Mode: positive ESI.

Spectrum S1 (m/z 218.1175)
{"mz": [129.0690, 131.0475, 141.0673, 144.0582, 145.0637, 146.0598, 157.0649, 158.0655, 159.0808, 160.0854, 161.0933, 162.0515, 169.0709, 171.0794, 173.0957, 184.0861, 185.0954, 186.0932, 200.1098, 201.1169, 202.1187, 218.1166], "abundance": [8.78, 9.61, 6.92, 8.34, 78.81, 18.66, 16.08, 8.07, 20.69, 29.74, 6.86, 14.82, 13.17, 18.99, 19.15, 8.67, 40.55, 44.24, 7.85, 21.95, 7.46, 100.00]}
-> Ion formula C13H16NO2+; adduct and structure open. This scan alone may not settle the call. Elutes at 4.4 min.

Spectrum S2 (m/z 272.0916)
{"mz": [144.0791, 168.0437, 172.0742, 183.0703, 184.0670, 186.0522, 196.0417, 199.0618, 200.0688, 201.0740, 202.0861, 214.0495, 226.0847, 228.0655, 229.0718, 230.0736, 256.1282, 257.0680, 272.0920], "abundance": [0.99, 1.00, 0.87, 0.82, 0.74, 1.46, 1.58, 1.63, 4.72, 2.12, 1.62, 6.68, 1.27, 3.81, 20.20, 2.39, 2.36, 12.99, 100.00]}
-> Tentative formulas, best first: C15H14NO4+ (58% of fragment height). If right, neutral C15H13NO4, [M+H]+. Assuming C15H14NO4+: peaks explained: 226.0847 C14H12NO2+, 214.0495 C12H8NO3+, 202.0861 C12H12NO2+, 200.0688 C12H10NO2+, 172.0742 C11H10NO+, 168.0437 C11H6NO+, 144.0791 C10H10N+. Elutes at 4.5 min.

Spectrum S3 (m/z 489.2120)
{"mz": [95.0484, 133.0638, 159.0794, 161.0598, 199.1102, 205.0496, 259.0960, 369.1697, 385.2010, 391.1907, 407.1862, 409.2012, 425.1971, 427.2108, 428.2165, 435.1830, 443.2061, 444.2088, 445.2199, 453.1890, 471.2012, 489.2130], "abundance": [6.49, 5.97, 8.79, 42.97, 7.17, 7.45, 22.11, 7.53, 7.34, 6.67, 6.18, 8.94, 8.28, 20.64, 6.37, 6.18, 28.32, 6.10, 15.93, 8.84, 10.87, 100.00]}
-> Neutral losses: H2O to 471.2012, 2 H2O to 453.1890, CO2 to 445.2199, CH2O2 to 443.2061. Elutes at 4.3 min.

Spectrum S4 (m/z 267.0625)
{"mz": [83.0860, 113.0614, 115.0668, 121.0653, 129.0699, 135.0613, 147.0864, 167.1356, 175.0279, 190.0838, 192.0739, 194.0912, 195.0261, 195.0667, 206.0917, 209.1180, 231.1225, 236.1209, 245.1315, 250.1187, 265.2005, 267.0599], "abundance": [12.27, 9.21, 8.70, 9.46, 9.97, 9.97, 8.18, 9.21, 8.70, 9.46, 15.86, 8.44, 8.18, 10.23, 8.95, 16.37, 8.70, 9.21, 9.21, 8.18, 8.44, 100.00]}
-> Ion formula C14H12NaO4+; adduct and structure open. Another ion of the same compound would help confirm this. Elutes at 4.6 min.

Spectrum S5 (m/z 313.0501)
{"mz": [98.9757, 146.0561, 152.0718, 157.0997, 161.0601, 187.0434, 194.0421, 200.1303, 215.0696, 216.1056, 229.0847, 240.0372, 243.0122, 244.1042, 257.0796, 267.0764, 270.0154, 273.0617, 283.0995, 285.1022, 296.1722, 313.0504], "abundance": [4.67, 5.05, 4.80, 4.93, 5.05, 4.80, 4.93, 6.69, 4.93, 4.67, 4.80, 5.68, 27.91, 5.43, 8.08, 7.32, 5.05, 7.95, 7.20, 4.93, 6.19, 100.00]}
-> No annotation. Elutes at 4.3 min.

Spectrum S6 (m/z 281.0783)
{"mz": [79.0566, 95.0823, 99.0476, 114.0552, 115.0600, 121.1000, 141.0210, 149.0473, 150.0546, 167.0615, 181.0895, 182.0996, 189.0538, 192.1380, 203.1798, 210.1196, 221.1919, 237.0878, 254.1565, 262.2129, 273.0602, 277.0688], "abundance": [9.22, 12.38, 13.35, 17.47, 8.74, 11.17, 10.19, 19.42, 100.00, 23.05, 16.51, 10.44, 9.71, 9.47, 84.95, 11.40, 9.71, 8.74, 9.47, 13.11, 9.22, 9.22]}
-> By mass alone: 121.1000 C9H13+. Elutes at 4.2 min.

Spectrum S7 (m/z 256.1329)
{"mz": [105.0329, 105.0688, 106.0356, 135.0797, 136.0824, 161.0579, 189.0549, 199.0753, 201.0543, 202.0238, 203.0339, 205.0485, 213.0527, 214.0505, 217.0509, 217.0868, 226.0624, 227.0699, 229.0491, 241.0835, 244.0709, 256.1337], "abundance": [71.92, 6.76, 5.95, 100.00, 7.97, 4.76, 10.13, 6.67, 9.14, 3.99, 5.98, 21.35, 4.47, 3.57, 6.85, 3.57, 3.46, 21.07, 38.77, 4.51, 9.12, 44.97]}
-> Ion formula C16H18NO2+; adduct and structure open. This scan alone may not settle the call. Elutes at 4.6 min.
Annotated peaks: m/z 256.1337 precursor; m/z 161.0579 C10H9O2+; m/z 135.0797 C9H11O+; m/z 105.0688 C8H9+; m/z 105.0329 C7H5O+

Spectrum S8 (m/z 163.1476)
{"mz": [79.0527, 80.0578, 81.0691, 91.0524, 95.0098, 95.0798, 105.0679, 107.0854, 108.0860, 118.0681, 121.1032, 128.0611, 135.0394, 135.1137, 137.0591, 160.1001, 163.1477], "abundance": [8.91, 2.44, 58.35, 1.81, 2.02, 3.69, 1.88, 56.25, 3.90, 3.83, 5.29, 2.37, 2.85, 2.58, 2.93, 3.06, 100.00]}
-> Ion formula C12H19+; adduct and structure open. This scan alone may not settle the call. Elutes at 4.5 min.
Annotated peaks: m/z 163.1477 precursor; m/z 107.0854 C8H11+; m/z 81.0691 C6H9+

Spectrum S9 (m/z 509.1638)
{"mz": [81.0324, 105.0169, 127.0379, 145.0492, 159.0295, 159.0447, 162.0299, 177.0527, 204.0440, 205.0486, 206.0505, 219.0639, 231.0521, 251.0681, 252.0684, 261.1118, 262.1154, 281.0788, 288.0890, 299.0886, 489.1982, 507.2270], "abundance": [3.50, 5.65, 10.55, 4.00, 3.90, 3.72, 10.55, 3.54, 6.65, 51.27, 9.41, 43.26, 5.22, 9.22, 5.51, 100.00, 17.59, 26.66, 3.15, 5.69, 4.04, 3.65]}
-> Likely formula C24H28O12 ([M+H]+, ion C24H29O12+). Elutes at 4.2 min.
Annotated peaks: m/z 299.0886 C17H15O5+; m/z 281.0788 C17H13O4+; m/z 261.1118 C15H17O4+; m/z 251.0681 C16H11O3+; m/z 219.0639 C12H11O4+; m/z 205.0486 C11H9O4+; m/z 162.0299 C9H6O3+•; m/z 145.0492 C6H9O4+; m/z 127.0379 C6H7O3+; m/z 105.0169 C3H5O4+

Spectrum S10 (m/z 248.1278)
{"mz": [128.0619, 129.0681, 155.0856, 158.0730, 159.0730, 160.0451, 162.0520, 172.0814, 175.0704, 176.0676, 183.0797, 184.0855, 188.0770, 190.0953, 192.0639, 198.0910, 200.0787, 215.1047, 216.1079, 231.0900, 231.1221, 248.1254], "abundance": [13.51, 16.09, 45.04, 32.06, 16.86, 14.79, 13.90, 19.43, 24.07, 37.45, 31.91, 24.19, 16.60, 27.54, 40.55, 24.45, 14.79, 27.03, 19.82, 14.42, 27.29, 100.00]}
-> Ion formula C14H18NO3+; adduct and structure open. Elutes at 4.7 min.

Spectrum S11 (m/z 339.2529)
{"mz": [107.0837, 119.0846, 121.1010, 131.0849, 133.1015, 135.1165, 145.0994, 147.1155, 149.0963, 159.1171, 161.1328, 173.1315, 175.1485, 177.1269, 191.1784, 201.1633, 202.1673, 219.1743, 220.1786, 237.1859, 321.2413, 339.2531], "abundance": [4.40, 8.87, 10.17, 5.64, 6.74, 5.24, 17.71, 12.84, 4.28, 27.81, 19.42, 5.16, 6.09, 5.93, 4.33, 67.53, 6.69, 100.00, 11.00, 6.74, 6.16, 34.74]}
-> Best ion formula, uncertain: C20H35O4+. This scan alone may not settle the call. Elutes at 4.2 min.

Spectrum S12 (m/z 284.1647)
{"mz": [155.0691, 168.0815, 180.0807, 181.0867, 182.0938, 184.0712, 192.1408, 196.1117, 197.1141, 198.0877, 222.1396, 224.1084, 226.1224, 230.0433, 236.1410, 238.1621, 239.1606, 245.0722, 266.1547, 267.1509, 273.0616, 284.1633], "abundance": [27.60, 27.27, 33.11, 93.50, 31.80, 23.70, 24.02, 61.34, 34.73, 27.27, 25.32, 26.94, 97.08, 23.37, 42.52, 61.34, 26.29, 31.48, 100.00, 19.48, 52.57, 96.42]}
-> Ion formula C18H22NO2+; adduct and structure open. This scan alone may not settle the call. Elutes at 4.4 min.

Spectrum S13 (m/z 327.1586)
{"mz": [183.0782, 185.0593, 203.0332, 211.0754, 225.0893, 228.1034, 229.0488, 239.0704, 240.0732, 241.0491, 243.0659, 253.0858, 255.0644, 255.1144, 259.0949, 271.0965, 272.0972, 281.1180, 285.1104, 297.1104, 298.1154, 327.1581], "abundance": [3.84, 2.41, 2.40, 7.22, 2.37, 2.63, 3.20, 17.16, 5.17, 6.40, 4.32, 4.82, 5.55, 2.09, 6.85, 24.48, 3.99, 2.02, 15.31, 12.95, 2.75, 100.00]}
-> Likely formula C20H22O4 ([M+H]+, ion C20H23O4+). Elutes at 4.6 min.

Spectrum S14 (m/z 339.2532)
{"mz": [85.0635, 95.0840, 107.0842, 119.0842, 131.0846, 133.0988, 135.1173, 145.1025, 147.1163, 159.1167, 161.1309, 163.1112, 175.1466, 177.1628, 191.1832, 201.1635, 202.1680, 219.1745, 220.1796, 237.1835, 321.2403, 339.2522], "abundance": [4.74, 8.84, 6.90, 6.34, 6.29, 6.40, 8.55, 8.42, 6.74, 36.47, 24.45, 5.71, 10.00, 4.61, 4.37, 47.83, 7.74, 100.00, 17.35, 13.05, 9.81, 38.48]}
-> Best ion formula, uncertain: C20H35O4+. This scan alone may not settle the call. Elutes at 4.2 min.

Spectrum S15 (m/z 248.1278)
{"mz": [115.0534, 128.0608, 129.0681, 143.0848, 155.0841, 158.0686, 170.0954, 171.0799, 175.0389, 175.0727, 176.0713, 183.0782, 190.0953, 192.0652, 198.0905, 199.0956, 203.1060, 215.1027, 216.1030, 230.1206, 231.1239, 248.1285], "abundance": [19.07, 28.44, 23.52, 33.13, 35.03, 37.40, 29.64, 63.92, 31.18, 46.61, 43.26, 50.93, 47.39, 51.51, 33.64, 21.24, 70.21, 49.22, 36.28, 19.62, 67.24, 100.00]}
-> Neutral losses: CH3NO to 203.1060, C4H8 to 192.0652. Tentative formulas, best first: C14H18NO3+ (52% of fragment height). If right, neutral C14H17NO3, [M+H]+. Assuming C14H18NO3+: fragment formulas: 203.1060 C13H15O2+, 198.0905 C13H12NO+, 192.0652 C10H10NO3+, 175.0389 C10H7O3+, 171.0799 C12H11O+, 170.0954 C12H12N+, 155.0841 C12H11+, 143.0848 C11H11+, 115.0534 C9H7+. Elutes at 4.8 min.

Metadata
Organism: Citrus sinensis
MS platform: maXis 4G
Preparation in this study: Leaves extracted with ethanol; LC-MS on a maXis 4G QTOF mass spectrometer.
Method: maXis 4G LC-MS
Material: leaf
Extract: ethanol
Data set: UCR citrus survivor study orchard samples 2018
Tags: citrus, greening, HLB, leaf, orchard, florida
